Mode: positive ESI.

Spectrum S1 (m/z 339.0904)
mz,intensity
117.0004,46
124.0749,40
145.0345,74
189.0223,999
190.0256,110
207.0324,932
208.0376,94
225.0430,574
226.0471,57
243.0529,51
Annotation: Reads as siloxane background ion. Estimated probability 0.95. It comes off at 3.9 min.

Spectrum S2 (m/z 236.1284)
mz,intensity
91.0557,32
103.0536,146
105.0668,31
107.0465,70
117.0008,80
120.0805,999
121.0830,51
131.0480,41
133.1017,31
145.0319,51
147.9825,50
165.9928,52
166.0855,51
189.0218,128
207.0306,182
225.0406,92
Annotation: Best ion formula, uncertain: C13H18NO3+. The call may need more than this one scan. Estimated probability 0.70. It comes off at 3.9 min.
Possible structures for C13H17NO3 [M+H]+ (probability): Phe-C4:0, CCCC(=O)NC(Cc1ccccc1)C(=O)O (0.36); 2-(2-methylpropanoylamino)-3-phenylpropanoic acid, CC(C)C(=O)NC(Cc1ccccc1)C(=O)O (0.04); other (0.60)

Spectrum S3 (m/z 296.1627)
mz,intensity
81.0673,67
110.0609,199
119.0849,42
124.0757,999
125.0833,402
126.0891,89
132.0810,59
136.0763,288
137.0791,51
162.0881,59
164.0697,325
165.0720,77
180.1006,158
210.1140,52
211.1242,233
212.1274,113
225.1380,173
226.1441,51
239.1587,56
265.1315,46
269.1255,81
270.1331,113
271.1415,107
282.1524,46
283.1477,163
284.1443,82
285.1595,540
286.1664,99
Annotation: Small ions: 132.0810 C9H10N+, 124.0757 C7H10NO+. It comes off at 4.1 min.

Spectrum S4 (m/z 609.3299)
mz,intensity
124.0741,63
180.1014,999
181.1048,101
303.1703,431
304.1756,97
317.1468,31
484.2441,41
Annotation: Ion C33H45N4O7+, likely [M+H]+ of C33H44N4O7; structure open. Class: Tetrapyrroles and derivatives. Estimated probability 0.87. It comes off at 4.4 min.
Possible structures for C33H44N4O7 [M+H]+ (probability): CCC1=C(C)C(Cc2[nH]c(Cc3[nH]c(CC4NC(=O)C(C)=C4CCO)c(C)c3CCC(=O)O)c(CCC(=O)O)c2C)NC1=O (0.30); CC=C1C(=O)NC(Cc2[nH]c(Cc3[nH]c(=CC4NC(=O)C(C)C4CC)c(=CO)c3CCC(=O)O)c(CCC(=O)O)c2C)C1C (0.04); CCC1C(=O)NC(Cc2[nH]c(Cc3[nH]c(C=C4NC(=O)C(C)C4CC)c(C)c3CCC(=O)O)c(CCC(=O)O)c2C)C1=CO (0.04); other (0.62)

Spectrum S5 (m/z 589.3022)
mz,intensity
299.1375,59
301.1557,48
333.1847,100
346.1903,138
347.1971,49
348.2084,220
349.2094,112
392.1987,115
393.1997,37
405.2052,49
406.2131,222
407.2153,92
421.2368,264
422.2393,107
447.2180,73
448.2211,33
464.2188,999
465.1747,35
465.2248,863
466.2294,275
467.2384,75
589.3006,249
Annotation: Ion C33H41N4O6+, likely [M+H]+ of C33H40N4O6; structure open. Class: Tetrapyrroles and derivatives. Estimated probability 0.87. It comes off at 4.6 min.
Possible structures for C33H40N4O6 [M+H]+ (probability): CC=C1C(=CC2=NC(=Cc3[nH]c(CC4NC(=O)C(CC)=C4C)c(C)c3CCC(=O)O)C(CCC(=O)O)=C2C)NC(=O)C1C (in silico) (0.13); other (0.87)

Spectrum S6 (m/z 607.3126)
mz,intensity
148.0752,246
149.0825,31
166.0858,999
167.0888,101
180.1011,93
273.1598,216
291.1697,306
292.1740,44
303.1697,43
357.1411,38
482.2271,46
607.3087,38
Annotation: Ion C33H43N4O7+, likely [M+H]+ of C33H42N4O7; structure open. Class: Tetrapyrroles and derivatives. Estimated probability 0.73. It comes off at 4.7 min.

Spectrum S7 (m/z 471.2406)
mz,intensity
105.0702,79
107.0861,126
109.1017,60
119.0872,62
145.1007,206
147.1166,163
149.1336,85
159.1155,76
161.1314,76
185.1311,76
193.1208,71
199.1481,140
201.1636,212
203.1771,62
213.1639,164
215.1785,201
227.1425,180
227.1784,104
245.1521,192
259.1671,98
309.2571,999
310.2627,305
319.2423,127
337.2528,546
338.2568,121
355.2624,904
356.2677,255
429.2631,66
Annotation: Ion C24H39O7S+, likely [M+H]+ of C24H38O7S; structure open. Class: Steroids and steroid derivatives. Estimated probability 0.84. It comes off at 4.9 min.
Possible structures for C24H38O7S [M+H]+ (probability): CC(CCC(=O)O)C1CCC2C3CCC4CC(OS(=O)(=O)O)CCC4(C)C3CC(=O)C12C (in silico) (0.13); other (0.87)

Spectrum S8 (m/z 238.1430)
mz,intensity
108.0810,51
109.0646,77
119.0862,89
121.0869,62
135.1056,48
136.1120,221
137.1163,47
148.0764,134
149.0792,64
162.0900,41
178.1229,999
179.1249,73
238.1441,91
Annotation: Ion C13H20NO3+, likely [M+H]+ of C13H19NO3; structure open. This scan alone may not settle the call. Estimated probability 0.79. It comes off at 5.0 min.

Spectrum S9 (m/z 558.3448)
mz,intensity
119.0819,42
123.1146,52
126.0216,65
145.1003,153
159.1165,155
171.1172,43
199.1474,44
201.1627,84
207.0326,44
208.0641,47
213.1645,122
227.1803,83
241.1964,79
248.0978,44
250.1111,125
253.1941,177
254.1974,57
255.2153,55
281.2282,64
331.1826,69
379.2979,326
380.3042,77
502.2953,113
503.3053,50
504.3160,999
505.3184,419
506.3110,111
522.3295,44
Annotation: Main product ions: 379.2979 C27H39O+, 253.1941 C19H25+. Ion C29H52NO7S+, likely [M+H]+ of C29H51NO7S; structure open. Class: Steroids and steroid derivatives. Estimated probability 0.90. It comes off at 5.1 min.
Possible structures for C29H51NO7S [M+H]+ (probability): CC(CCCC(C)C1CCC2C3C(O)CC4CC(O)CCC4(C)C3CC(O)C12C)C(=O)NCCS(=O)(=O)O (0.44); other (0.56)

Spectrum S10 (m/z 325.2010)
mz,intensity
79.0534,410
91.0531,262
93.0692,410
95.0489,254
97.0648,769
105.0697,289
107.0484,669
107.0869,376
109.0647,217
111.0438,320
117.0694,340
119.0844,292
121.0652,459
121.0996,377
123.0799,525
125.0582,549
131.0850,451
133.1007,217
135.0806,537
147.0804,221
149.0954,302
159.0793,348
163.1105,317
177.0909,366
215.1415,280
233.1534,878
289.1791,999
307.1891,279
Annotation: Precursor loses H2O to 307.1891, 2 H2O to 289.1791. Best ion formula, uncertain: C18H29O5+. The call may need more than this one scan. Estimated probability 0.60. It comes off at 5.1 min.

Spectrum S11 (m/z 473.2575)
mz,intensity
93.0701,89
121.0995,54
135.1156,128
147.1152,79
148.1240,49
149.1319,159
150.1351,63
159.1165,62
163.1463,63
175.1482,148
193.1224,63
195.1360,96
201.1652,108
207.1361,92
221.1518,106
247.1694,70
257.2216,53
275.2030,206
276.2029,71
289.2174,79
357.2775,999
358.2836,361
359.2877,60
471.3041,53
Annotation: Best ion formula, uncertain: C24H41O7S+. This ion alone may not settle the call. Some main peaks are unassigned, so the spectrum may be mixed. It comes off at 5.2 min.

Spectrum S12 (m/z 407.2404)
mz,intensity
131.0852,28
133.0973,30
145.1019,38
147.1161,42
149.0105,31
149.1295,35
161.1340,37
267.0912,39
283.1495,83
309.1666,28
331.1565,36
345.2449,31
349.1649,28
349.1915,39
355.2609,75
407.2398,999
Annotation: Best ion formula, uncertain: C21H36NaO6+. It comes off at 5.3 min.

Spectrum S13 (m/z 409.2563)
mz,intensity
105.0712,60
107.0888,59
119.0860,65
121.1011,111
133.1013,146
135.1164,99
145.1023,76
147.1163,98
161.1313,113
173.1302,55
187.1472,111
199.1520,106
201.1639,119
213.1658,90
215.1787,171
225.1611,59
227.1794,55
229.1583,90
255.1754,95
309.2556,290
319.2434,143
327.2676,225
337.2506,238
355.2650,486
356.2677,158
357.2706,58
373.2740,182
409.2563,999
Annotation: Small ions: 161.1313 C12H17+, 147.1163 C11H15+, 135.1164 C10H15+, 133.1013 C10H13+, 121.1011 C9H13+, 119.0860 C9H11+. It comes off at 5.4 min.

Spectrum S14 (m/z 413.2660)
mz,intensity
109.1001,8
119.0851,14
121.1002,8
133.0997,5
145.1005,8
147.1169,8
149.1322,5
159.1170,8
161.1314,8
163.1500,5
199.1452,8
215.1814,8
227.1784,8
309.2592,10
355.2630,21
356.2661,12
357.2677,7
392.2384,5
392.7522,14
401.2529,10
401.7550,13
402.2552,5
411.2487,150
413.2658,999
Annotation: Ion formula C24H38NaO4+; adduct and structure open. It comes off at 5.7 min.

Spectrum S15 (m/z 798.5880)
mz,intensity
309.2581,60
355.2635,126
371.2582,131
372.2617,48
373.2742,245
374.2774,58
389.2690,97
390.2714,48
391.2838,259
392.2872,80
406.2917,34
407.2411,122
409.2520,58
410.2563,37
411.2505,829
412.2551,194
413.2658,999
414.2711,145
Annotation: Tentatively 3a,7k-chenodeoxy-cholic-acid, CC(CCC(=O)O)C1CCC2C3C(=O)CC4CC(O)CCC4(C)C3CCC12C or a related isomer (C24H38O4, [2M+NH4]+). Class: Steroids and steroid derivatives. This ion alone may not settle the call. Estimated probability 0.58. It comes off at 5.7 min.

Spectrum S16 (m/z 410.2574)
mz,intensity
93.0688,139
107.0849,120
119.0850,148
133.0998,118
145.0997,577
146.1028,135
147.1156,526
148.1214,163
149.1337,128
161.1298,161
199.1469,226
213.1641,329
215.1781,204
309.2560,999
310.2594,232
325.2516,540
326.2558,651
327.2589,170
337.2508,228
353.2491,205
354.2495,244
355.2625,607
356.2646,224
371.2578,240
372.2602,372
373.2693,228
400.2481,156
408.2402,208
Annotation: Small ions: 147.1156 C11H15+, 119.0850 C9H11+, 107.0849 C8H11+, 93.0688 C7H9+. It comes off at 5.7 min.

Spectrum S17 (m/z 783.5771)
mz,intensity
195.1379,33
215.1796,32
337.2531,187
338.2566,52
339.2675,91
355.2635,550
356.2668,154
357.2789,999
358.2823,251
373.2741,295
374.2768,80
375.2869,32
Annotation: Fragments: 373.2741 C24H37O3+, 357.2789 C24H37O2+, 355.2635 C24H35O2+, 337.2531 C24H33O+. Tentatively CC(CCC(=O)O)C1CCC2C3C(O)CC4CC(OC(=O)CCC(C)C5CCC6C7C(O)CC8CC(O)CCC8(C)C7CC(O)C56C)CCC4(C)C3CCC12C or a related isomer (C48H78O8, [M+H]+). Estimated probability 0.52. It comes off at 6.0 min.
Possible structures for C48H78O8 [M+H]+ (probability): CC(CCC(=O)O)C1CCC2C3C(O)CC4CC(OC(=O)CCC(C)C5CCC6C7C(O)CC8CC(O)CCC8(C)C7CC(O)C56C)CCC4(C)C3CCC12C (0.38); CC(CCC(=O)OC1CCC2(C)C(C1)CC(O)C1C2CC(O)C2(C)C(C(C)CCC(=O)O)CCC12)C1CCC2C3CCC4CC(O)CCC4(C)C3CC(O)C12C (0.10); CC(CCC(=O)OC1CCC2(C)C(C1)CC(O)C1C2CC(O)C2(C)C(C(C)CCC(=O)O)CCC12)C1CCC2C3C(O)CC4CC(O)CCC4(C)C3CCC12C (0.07); other (0.45)

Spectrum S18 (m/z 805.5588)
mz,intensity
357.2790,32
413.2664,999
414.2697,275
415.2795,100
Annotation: Tentatively CC(CCC(=O)O)C1CCC2C3C(O)CC4CC(OC(=O)CCC(C)C5CCC6C7C(O)CC8CC(O)CCC8(C)C7CC(O)C56C)CCC4(C)C3CCC12C or a related isomer (C48H78O8, [M+Na]+). This ion alone may not settle the call. Estimated probability 0.51. It comes off at 6.0 min.

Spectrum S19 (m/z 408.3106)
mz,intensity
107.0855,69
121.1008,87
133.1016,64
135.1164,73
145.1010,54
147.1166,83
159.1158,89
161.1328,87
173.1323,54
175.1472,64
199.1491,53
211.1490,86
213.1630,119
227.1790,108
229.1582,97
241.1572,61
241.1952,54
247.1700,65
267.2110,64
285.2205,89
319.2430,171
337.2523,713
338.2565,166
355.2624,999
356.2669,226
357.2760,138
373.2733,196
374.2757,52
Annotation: Precursor loses H2O + NH3 to 373.2733. Main product ions: 355.2624 C24H35O2+, 337.2523 C24H33O+. Tentatively 7alpha-hydroxy-3-oxo-5beta-cholan-24-oate, CC(CCC(=O)O)C1CCC2C3C(O)CC4CC(=O)CCC4(C)C3CCC12C or a related isomer (C24H38O4, [M+NH4]+). Class: Steroids and steroid derivatives. Estimated probability 0.68. It comes off at 6.0 min.
Possible structures for C24H38O4 [M+NH4]+ (probability): 7alpha-hydroxy-3-oxo-5beta-cholan-24-oate, CC(CCC(=O)O)C1CCC2C3C(O)CC4CC(=O)CCC4(C)C3CCC12C (0.41); 12alpha-hydroxy-3-oxo-5beta-cholan-24-oate, CC(CCC(=O)O)C1CCC2C3CCC4CC(=O)CCC4(C)C3CC(O)C12C (0.24); 3beta-Hydroxy-11-oxo-5beta-cholan-24-oic Acid, CC(CCC(=O)O)C1CCC2C3CCC4CC(O)CCC4(C)C3C(=O)CC12C (0.06); CC(CCC(=O)O)C1CCC2C3CC(=O)C4CC(O)CCC4(C)C3CCC12C (0.05); other (0.24)

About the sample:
Organism or sample type: Acinonyx jubatus
Mass spectrometer: maXis
Study design: Fecal metabolomes of captive cheetahs were profiled during a planned diet change, as part of a study of cheetah liver necrosis syndrome.
Treatment: diet transition phase 1
Method: C18 UHPLC, maXis Q-TOF, positive mode
Material: feces
Extract: 50% methanol
Study: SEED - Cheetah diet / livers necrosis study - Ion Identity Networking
Tags: cheetah, liver, diet, food, fecal
